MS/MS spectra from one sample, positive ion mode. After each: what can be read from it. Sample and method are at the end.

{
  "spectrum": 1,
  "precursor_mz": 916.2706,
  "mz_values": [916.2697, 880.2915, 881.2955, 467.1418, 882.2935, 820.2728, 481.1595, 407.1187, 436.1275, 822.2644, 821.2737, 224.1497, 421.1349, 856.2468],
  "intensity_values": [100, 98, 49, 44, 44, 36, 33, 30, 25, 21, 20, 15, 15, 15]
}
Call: Precursor loses HCl to 880.2915, C2H4O2 to 856.2468. Retention time: 3.8 min.

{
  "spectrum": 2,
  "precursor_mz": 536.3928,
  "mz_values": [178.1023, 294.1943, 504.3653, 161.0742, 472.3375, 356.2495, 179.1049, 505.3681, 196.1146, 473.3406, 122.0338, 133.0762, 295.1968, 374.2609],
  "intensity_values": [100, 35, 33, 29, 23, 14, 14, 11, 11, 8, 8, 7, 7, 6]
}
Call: Precursor loses CH4O to 504.3653. Low-mass fragments fit 133.0762 C8H9N2+. Retention time: 4.3 min.

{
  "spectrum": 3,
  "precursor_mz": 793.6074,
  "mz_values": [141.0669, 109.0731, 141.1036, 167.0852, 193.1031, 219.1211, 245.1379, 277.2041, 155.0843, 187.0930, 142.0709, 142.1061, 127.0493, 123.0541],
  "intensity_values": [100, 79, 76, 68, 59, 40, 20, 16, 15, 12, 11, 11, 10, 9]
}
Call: Unassigned. Retention time: 4.3 min.

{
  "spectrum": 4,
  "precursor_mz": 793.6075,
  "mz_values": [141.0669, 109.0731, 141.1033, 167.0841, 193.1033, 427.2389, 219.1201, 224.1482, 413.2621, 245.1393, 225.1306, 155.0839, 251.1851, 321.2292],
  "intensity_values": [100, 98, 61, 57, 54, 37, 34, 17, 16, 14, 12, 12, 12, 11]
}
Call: Not annotated. Retention time: 4.4 min.

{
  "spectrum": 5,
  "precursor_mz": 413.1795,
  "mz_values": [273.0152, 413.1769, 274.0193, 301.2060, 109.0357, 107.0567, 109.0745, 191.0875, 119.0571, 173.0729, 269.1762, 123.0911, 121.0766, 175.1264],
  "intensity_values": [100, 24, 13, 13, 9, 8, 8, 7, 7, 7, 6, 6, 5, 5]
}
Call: Low-mass fragments fit 123.0911 C7H11N2+, 121.0766 C7H9N2+. Retention time: 4.6 min.

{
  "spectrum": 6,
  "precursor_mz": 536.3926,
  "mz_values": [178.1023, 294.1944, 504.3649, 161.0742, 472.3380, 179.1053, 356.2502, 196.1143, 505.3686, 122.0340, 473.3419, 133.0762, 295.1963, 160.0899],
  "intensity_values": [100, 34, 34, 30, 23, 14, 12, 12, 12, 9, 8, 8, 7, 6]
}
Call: Precursor loses CH4O to 504.3649. Low-mass fragments fit 133.0762 C8H9N2+. Retention time: 4.2 min.

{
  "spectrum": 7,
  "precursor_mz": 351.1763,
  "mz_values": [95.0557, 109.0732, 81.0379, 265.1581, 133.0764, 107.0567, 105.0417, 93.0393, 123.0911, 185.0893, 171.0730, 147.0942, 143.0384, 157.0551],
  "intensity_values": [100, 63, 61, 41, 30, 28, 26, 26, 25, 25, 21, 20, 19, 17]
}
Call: Low-mass fragments fit 133.0764 C8H9N2+, 123.0911 C7H11N2+. Retention time: 4.7 min.

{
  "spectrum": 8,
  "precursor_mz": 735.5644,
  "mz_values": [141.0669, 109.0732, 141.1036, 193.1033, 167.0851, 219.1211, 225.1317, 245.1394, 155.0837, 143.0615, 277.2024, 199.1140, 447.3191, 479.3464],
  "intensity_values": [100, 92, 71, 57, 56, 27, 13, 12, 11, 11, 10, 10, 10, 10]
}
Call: No annotation. Retention time: 4.1 min.

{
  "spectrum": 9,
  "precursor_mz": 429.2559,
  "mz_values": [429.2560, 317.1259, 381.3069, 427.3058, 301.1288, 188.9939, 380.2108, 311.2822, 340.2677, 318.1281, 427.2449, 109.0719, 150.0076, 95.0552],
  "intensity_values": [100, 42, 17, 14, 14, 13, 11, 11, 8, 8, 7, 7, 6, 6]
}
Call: Not annotated. Retention time: 4.4 min.

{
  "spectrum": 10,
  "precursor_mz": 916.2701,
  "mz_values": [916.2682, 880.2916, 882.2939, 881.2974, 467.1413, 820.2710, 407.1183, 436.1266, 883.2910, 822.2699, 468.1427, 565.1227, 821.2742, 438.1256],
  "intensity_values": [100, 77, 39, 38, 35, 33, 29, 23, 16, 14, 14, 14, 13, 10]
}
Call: Precursor loses HCl to 880.2916. Retention time: 3.7 min.

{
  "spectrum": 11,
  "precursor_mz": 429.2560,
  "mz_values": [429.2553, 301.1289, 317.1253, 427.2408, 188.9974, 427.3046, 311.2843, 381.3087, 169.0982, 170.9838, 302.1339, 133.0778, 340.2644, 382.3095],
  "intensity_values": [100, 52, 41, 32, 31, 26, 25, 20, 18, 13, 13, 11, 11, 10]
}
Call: No annotation. Retention time: 4.5 min.

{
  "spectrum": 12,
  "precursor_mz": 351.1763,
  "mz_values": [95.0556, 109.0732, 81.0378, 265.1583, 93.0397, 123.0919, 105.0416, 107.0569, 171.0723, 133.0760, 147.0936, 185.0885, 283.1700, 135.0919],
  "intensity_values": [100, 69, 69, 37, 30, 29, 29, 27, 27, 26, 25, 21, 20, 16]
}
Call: Low-mass fragments fit 135.0919 C8H11N2+, 133.0760 C8H9N2+, 123.0919 C7H11N2+. Retention time: 4.7 min.

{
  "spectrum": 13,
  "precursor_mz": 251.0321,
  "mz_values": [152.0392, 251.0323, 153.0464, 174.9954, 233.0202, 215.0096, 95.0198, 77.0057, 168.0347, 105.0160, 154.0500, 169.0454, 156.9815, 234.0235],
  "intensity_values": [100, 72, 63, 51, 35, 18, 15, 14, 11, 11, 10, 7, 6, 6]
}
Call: Precursor loses H2O to 233.0202, 2 H2O to 215.0096. Retention time: 4.7 min.

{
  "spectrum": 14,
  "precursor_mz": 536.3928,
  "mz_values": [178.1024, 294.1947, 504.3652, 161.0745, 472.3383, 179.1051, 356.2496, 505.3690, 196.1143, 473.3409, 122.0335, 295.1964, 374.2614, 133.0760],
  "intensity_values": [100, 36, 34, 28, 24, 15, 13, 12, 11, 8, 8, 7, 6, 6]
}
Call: Precursor loses CH4O to 504.3652. Low-mass fragments fit 133.0760 C8H9N2+. Retention time: 4.3 min.

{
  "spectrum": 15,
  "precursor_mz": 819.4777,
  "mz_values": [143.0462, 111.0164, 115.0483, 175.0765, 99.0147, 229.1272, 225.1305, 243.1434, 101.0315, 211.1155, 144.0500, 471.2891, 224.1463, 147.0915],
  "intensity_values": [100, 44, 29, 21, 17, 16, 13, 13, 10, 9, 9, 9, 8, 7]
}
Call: Low-mass fragments fit 147.0915 C9H11N2+. Retention time: 3.8 min.

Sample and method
Organism or sample type: Lyngbya sp.
MS platform: impact HD
Shrimp association: shrimp
Setting: Papua New Guinea
Extract: dichloromethane-methanol (2:1)
Material: cyanobacterial biomass
Latitude and longitude as deposited: 10.26 S, 150.77 E
Dataset: Moorena bouillonii extracts
Accession: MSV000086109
